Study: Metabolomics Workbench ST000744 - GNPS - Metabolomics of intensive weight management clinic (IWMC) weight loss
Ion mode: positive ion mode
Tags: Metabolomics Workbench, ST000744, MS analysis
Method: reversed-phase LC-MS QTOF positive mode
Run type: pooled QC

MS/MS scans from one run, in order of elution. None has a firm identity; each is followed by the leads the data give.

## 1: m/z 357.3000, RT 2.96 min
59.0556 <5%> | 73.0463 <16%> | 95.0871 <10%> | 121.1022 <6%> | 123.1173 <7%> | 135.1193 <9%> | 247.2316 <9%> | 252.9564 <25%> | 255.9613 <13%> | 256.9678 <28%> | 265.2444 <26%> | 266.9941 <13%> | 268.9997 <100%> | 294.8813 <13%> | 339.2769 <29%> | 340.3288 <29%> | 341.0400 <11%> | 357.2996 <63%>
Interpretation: Composition C21H41O4+; not identified further. This scan alone may not settle the call.

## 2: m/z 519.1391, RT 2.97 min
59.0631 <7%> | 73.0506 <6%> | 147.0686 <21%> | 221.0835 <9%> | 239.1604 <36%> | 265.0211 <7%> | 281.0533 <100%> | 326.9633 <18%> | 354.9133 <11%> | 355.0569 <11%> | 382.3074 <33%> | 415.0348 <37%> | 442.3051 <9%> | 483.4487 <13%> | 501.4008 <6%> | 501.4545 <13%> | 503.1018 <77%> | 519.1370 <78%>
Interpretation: Reads as siloxane background ion. Confidence 0.95.

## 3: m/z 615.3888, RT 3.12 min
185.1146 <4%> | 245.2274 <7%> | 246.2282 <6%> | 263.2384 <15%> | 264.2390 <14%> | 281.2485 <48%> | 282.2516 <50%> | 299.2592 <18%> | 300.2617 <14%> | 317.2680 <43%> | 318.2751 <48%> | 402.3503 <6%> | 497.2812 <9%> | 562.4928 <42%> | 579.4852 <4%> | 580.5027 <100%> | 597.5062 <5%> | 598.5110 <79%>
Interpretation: Composition C34H56NaO8+; not identified further. Another ion of the same compound would help confirm this.

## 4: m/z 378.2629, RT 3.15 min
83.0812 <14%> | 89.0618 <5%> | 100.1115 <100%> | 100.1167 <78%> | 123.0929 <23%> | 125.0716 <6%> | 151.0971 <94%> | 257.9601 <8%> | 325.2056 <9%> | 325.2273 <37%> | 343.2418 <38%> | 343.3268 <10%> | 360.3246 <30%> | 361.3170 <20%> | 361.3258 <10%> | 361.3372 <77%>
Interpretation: Low-mass fragments fit 125.0716 C6H9N2O+, 100.1115 C6H14N+.

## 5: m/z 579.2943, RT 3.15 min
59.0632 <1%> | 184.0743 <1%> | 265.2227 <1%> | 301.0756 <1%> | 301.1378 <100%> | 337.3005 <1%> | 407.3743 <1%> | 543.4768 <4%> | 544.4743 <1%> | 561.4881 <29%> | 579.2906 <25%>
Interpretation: Tentative composition C32H44NaO8+. This scan alone may not settle the call. Much of the strong signal is not assigned to this ion.

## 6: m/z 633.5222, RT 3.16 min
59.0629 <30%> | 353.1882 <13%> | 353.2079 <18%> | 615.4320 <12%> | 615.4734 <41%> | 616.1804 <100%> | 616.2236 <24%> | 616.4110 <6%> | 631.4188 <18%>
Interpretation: Tentative composition C38H69N2O5+. Another ion of the same compound would help confirm this.

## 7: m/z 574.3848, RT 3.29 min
104.1062 <2%> | 149.0230 <43%> (C8H5O3+) | 205.0862 <32%> (C12H13O3+) | 277.2190 <3%> | 279.1590 <93%> (C16H23O4+) | 279.2323 <2%> | 296.1914 <5%> | 369.3369 <2%> | 373.3121 <1%> | 463.0046 <2%> | 515.3112 <31%> (C25H49NaO7P+ (loss of C3H9N)) | 539.0809 <1%> | 539.4510 <5%> | 556.4440 <2%> | 557.4537 <16%> | 574.3868 <100%> (C28H58NNaO7P+ (precursor))
Interpretation: Likely formula C28H58NO7P ([M+Na]+, ion C28H58NNaO7P+). Likely class: Glycerophospholipids. Confidence 0.76.

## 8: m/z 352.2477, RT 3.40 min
59.0636 <4%> | 69.0697 <3%> | 74.0970 <100%> (C4H12N+) | 269.1522 <4%> | 279.0951 <8%> | 335.2798 <19%>
Interpretation: Composition C20H34NO4+; not identified further. This scan alone may not settle the call. Confidence 0.92.

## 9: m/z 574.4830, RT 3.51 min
149.0226 <49%> (C8H5O3+) | 205.0856 <35%> (C12H13O3+) | 277.2174 <23%> (C18H29O2+) | 279.1581 <87%> (C16H23O4+) | 279.2310 <17%> (C18H31O2+) | 295.2295 <2%> | 296.1867 <5%> (C16H26NO4+) | 437.3312 <2%> | 460.3477 <3%> | 469.3664 <2%> | 472.1005 <2%> | 473.3435 <2%> | 473.3613 <5%> (C30H49O4+) | 487.3768 <3%> | 521.4313 <7%> (C36H57O2+ (loss of 2 H2O + NH3)) | 539.4424 <18%> (C36H59O3+ (loss of H2O + NH3)) | 556.4480 <2%> | 557.4583 <100%> (C36H61O4+ (loss of NH3))
Interpretation: Tentative composition C36H64NO4+. Confidence 0.65.

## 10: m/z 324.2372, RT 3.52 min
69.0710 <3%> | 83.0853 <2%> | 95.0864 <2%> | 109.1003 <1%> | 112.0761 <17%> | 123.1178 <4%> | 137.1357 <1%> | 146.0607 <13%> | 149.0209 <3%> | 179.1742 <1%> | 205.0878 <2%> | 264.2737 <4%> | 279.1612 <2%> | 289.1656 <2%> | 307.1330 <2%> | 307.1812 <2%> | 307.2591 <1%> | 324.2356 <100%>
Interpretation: Ranked ion formulas (unconfirmed): C15H34NO6+ (score 0.48, explains 48%); C19H34NOS+ (score 0.11, explains 48%). Low-mass fragments fit 123.1178 C9H15+, 112.0761 C6H10NO+, 95.0864 C7H11+, 83.0853 C6H11+, 69.0710 C5H9+.

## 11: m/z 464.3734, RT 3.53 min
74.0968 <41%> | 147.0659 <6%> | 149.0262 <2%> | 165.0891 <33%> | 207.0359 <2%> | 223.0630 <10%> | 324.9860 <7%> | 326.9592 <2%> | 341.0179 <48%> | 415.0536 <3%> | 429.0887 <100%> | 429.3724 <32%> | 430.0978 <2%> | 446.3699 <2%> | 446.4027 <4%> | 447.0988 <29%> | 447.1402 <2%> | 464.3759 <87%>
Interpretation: Tentative composition C28H50NO4+. This scan alone may not settle the call. Much of the strong signal is not assigned to this ion.

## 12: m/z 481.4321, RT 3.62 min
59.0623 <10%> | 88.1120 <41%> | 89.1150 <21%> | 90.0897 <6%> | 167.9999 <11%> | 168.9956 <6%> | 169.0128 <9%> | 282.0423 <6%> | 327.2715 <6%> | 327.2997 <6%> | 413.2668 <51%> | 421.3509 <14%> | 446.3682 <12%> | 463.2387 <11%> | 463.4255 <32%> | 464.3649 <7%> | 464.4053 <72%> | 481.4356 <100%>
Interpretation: Mass differences fit NH3 to 464.4053. Low-mass fragments fit 88.1120 C5H14N+.

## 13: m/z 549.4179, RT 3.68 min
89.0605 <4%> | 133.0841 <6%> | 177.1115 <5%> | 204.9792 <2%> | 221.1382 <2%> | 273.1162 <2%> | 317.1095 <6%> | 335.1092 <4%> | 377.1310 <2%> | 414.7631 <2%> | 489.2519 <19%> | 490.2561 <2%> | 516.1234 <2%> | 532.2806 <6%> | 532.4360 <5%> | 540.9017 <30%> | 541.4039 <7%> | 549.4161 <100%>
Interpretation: Low-mass fragments fit 89.0605 C4H9O2+.

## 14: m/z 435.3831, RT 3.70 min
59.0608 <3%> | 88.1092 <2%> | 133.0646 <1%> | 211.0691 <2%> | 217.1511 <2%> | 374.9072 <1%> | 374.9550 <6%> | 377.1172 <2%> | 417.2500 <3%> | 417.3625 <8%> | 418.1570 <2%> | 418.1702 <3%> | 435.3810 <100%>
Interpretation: Tentative composition C26H52NaO3+. Another ion of the same compound would help confirm this.

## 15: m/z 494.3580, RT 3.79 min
102.1274 <4%> (C6H16N+) | 103.0864 <1%> | 103.1306 <1%> | 167.9882 <1%> | 277.2102 <1%> | 322.3468 <20%> (C22H44N+) | 340.3560 <11%> (C22H46NO+) | 420.3207 <2%> (C22H47NO4P+ (loss of C3H6O2)) | 441.3714 <1%> | 451.3072 <1%> | 459.3482 <1%> | 464.1736 <1%> | 476.2343 <5%> | 476.3499 <10%> (C25H51NO5P+ (loss of H2O)) | 477.3648 <1%> | 477.4156 <2%> | 492.7883 <2%> | 494.3593 <100%> (C25H53NO6P+ (precursor))
Interpretation: Probably LPE O-20:1, C25H52NO6P, as [M+H]+. Confidence 0.87.

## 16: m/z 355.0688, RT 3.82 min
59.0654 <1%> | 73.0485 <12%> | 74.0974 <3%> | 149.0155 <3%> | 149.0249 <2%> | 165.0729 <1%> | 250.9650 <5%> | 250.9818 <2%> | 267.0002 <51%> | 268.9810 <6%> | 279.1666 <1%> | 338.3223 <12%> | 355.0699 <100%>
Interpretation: Reads as siloxane background ion. Confidence 0.95.

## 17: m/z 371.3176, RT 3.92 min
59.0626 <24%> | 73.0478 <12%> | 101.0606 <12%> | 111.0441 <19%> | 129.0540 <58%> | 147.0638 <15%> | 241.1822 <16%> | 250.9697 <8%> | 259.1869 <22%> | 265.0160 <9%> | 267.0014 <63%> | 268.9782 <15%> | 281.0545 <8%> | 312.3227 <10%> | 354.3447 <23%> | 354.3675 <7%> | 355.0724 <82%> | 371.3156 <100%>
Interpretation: Low-mass fragments fit 101.0606 C5H9O2+.

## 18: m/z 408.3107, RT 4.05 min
57.0721 <1%> | 71.0860 <2%> | 113.1319 <3%> | 121.0287 <2%> | 149.0231 <100%> (C8H5O3+) | 167.0328 <16%> (C8H7O4+) | 261.1463 <4%> | 279.1586 <10%> (C16H23O4+) | 391.2844 <55%> (C24H39O4+ (loss of NH3))
Interpretation: Likely formula C24H38O4 ([M+NH4]+, ion C24H42NO4+). Likely class: Benzene and substituted derivatives. Confidence 0.87.
Candidates for C24H38O4 [M+NH4]+, with the chance of each: 0.30 Bis(2-ethylhexyl) terephthalate, CCCCC(CC)COC(=O)c1ccc(C(=O)OCC(CC)CCCC)cc1 | 0.09 bis(2-ethylhexyl) benzene-1,3-dicarboxylate, CCCCC(CC)COC(=O)c1cccc(C(=O)OCC(CC)CCCC)c1 | 0.06 dioctyl benzene-1,4-dicarboxylate, CCCCCCCCOC(=O)c1ccc(C(=O)OCCCCCCCC)cc1 | 0.04 bis(6-methylheptyl) benzene-1,3-dicarboxylate, CC(C)CCCCCOC(=O)c1cccc(C(=O)OCCCCCC(C)C)c1 | 0.04 dioctyl benzene-1,3-dicarboxylate, CCCCCCCCOC(=O)c1cccc(C(=O)OCCCCCCCC)c1 | 0.47 not listed

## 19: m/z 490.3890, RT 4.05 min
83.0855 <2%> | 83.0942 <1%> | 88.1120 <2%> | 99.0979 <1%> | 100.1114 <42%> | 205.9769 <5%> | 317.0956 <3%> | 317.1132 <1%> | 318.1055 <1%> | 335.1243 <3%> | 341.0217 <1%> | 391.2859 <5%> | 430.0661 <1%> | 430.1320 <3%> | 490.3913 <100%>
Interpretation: Ranked ion formulas (unconfirmed): C30H52NO4+ (score 0.44, explains 47%). Low-mass fragments fit 100.1114 C6H14N+, 88.1120 C5H14N+.

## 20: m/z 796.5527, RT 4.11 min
184.0729 <16%> (C5H15NO4P+) | 413.2618 <1%> | 737.4547 <2%> | 778.5416 <79%> (C44H77NO8P+ (loss of H2O)) | 796.5495 <100%> (C44H79NO9P+ (precursor))
Interpretation: Tentative composition C44H79NO9P+. Confidence 0.58.

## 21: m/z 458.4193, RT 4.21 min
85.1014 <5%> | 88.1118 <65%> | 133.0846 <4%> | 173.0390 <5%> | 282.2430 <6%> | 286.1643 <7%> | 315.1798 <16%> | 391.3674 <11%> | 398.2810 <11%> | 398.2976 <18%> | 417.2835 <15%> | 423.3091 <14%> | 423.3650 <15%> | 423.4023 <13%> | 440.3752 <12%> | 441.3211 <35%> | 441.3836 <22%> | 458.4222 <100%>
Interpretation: Low-mass fragments fit 88.1118 C5H14N+, 85.1014 C6H13+.

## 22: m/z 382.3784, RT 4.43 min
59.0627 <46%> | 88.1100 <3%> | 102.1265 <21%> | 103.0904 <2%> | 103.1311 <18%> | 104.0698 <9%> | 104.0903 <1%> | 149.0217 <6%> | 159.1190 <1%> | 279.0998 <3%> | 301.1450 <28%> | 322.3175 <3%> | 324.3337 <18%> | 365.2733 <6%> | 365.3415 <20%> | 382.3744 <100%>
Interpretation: Low-mass fragments fit 104.0698 C4H10NO2+, 102.1265 C6H16N+.

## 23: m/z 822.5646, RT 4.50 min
184.0722 <18%> (C5H15NO4P+) | 219.1740 <1%> | 350.1711 <2%> | 351.1719 <1%> | 568.3391 <1%> | 569.3434 <2%> | 639.4928 <2%> | 763.4894 <3%> | 787.5085 <6%> | 804.5543 <78%> (C46H79NO8P+ (loss of H2O)) | 822.5639 <100%> (C46H81NO9P+ (precursor))
Interpretation: Probably PC 38:6;O, C46H80NO9P, as [M+H]+. Confidence 0.86.

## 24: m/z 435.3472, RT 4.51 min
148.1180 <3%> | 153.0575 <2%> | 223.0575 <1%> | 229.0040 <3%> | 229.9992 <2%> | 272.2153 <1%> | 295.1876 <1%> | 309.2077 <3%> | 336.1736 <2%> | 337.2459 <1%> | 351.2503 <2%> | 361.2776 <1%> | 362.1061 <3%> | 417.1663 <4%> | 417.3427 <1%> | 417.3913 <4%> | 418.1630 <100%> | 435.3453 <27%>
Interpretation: Tentative composition C27H47O4+. This scan alone may not settle the call. Much of the strong signal is not assigned to this ion.

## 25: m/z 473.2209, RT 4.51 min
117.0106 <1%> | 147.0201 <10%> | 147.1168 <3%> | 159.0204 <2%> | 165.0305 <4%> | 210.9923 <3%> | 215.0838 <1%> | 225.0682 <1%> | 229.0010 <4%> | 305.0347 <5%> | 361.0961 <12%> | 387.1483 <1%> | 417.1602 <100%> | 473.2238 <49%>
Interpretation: Ranked ion formulas (unconfirmed): C23H39O6P2+ (score 0.22, explains 100%). Mass differences fit C4H8 to 417.1602.
